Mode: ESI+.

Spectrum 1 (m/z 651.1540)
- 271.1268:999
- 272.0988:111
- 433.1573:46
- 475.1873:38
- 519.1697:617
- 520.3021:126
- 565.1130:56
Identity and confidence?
Composition C29H31O17+; not identified further. A better scan would help confirm this. Much of the strong signal is not assigned to this ion. RT 48.4 min. Collision energy 35.

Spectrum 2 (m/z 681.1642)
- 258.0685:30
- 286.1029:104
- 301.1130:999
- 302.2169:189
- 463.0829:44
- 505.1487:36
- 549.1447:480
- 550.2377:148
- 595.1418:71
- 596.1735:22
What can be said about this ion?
Best ion formula, uncertain: C30H33O18+. A better scan would help confirm this. (p = 0.77). RT 48.8 min. Collision energy 35.
Peaks: 301.1130 = C10H21O10+ | 549.1447 = C22H29O16+
Candidates for C30H32O18 [M+H]+, with the chance of each: Chrysoeriol 7-O-(6''-malonyl-apiosyl-glucoside), COc1cc(-c2cc(=O)c3c(O)cc(OC4OC(COC(=O)CC(=O)O)C(O)C(O)C4OC4OCC(O)(CO)C4O)cc3o2)ccc1O 0.25 | something else 0.75

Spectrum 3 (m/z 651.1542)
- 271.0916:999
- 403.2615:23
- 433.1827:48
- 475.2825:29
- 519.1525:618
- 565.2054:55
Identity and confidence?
Composition C29H31O17+; not identified further. A better scan would help confirm this. Much of the strong signal is not assigned to this ion. RT 48.3 min. Collision energy 35.

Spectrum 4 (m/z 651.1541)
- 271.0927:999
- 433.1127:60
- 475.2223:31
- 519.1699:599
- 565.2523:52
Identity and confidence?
Composition C29H31O17+; not identified further. A better scan would help confirm this. Much of the strong signal is not assigned to this ion. RT 48.3 min. Collision energy 35.

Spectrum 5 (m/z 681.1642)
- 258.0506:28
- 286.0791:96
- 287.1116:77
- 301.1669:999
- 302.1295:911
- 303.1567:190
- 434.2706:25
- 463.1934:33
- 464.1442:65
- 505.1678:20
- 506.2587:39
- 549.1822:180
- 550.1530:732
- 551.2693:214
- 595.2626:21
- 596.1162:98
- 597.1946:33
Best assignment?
Best ion formula, uncertain: C30H33O18+. A better scan would help confirm this. RT 48.8 min. Collision energy 35.

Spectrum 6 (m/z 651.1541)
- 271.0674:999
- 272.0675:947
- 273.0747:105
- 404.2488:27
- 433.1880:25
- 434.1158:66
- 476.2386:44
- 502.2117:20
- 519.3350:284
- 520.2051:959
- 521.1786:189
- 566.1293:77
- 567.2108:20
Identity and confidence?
Composition C29H31O17+; not identified further. A better scan would help confirm this. RT 48.5 min. Collision energy 35.

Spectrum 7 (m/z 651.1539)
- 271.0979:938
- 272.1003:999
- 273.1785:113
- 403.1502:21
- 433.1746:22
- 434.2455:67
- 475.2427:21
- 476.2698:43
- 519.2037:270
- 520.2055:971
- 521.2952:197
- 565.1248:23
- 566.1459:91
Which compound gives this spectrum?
Composition C29H31O17+; not identified further. A better scan would help confirm this. Much of the strong signal is not assigned to this ion. RT 48.5 min. Collision energy 35.

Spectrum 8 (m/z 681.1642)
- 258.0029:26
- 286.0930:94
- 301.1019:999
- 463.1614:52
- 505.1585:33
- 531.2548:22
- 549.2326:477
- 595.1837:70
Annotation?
Best ion formula, uncertain: C30H33O18+. A better scan would help confirm this. (p = 0.77). RT 48.8 min. Collision energy 35.
Peaks: 301.1019 = C24H13+ | 463.1614 = C23H27O10+
Candidates for C30H32O18 [M+H]+, with the chance of each: Chrysoeriol 7-O-(6''-malonyl-apiosyl-glucoside), COc1cc(-c2cc(=O)c3c(O)cc(OC4OC(COC(=O)CC(=O)O)C(O)C(O)C4OC4OCC(O)(CO)C4O)cc3o2)ccc1O 0.25 | something else 0.75

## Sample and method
Listed for the study as a whole: Petroselinum crispum, blank sample
MS platform: LTQ-FT (Thermo Fisher Scientific)
Sample: tissue: root; cultivar: Paramount; organism: Petroselinum crispum; treatment: cultivation shelf grown
Dataset: LC-MS analysis of parsley
Repository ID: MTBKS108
